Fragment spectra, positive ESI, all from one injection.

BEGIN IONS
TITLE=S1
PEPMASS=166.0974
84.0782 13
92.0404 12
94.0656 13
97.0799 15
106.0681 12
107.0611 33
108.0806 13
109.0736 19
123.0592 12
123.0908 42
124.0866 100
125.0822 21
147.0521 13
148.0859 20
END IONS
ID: Tentative composition C8H12N3O+. Elutes at 10.3 min.
Annotated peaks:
- 148.0859 = C8H10N3+ (loss of H2O)
- 124.0866 = C6H10N3+ (loss of C2H2O)
- 123.0908 = C7H11N2+ (loss of HNCO)
- 108.0806 = C7H10N+ (loss of CH2N2O)
- 94.0656 = C6H8N+ (loss of C2H4N2O)

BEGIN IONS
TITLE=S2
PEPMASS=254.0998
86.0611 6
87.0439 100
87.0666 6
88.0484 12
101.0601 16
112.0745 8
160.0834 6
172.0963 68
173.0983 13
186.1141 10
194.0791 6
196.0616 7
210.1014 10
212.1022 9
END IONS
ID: Tentative composition C10H17NNaO5+. This scan alone may not settle the call. Elutes at 10.4 min.
Annotated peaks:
- 194.0791 = C8H13NNaO3+ (loss of C2H4O2)
- 172.0963 = C8H14NO3+ (loss of C2H3NaO2)
- 112.0745 = C6H10NO+
- 101.0601 = C5H9O2+
- 87.0439 = C4H7O2+
Ranked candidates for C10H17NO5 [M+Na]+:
- 2-[acetyl(2-acetyloxyethyl)amino]ethyl acetate, CC(=O)OCCN(CCOC(C)=O)C(C)=O, p=28%
- something else, p=72%

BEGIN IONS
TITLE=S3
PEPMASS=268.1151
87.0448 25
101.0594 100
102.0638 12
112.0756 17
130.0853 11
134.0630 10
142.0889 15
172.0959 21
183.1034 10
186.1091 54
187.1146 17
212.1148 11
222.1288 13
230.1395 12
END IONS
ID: Tentative composition C11H19NNaO5+. Elutes at 10.8 min.
Annotated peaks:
- 186.1091 = C7H17NNaO3+ (loss of C4H2O2)
- 172.0959 = C8H14NO3+ (loss of C3H5NaO2)
- 130.0853 = C6H12NO2+
- 112.0756 = C6H10NO+
- 101.0594 = C5H9O2+

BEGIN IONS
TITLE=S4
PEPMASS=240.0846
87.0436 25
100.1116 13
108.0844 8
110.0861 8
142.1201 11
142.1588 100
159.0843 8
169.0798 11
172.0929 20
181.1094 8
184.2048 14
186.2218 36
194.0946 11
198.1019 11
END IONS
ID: Fragments with one fitting formula: 100.1116 C6H14N+, 87.0436 C4H7O2+. Elutes at 10.8 min.

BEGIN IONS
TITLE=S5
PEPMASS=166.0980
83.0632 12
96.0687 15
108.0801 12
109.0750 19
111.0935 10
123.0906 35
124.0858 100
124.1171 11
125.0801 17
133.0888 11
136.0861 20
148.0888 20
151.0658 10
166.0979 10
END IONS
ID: Tentative composition C8H12N3O+. This scan alone may not settle the call. Elutes at 10.8 min.
Annotated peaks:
- 166.0979 = C8H12N3O+ (precursor)
- 136.0861 = C7H10N3+ (loss of CH2O)
- 124.0858 = C6H10N3+ (loss of C2H2O)
- 123.0906 = C7H11N2+ (loss of HNCO)
- 109.0750 = C6H9N2+ (loss of C2H3NO)
- 108.0801 = C7H10N+ (loss of CH2N2O)

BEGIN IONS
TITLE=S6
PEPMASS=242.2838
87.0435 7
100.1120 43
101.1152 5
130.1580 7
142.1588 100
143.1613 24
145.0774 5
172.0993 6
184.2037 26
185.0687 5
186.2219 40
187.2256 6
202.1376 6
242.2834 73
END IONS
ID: Tentatively Tetrabutylammonium, CCCC[N+](CCCC)(CCCC)CCCC (C16H36N, [M]+). This scan alone may not settle the call. Elutes at 11.0 min.
Annotated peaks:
- 242.2834 = C16H36N+ (precursor)
- 186.2219 = C12H28N+ (loss of C4H8)
- 142.1588 = C9H20N+
- 130.1580 = C8H20N+
- 100.1120 = C6H14N+
Ranked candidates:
- Tetrabutylammonium, CCCC[N+](CCCC)(CCCC)CCCC as [M]+, p=54%
- Hexadecylamine, CCCCCCCCCCCCCCCCN as [M+H]+, p=7%
- tributyl(2-methylpropyl)azanium, CCCC[N+](CCCC)(CCCC)CC(C)C as [M]+, p=4%
- something else, p=35%

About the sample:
Organism or sample type: Homo sapiens
Mass spectrometer: maXis (Bruker Daltonics maXis series)
Preparation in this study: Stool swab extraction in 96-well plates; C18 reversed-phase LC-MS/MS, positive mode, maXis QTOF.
Dose: dilution factor 10
Material: human stool
Data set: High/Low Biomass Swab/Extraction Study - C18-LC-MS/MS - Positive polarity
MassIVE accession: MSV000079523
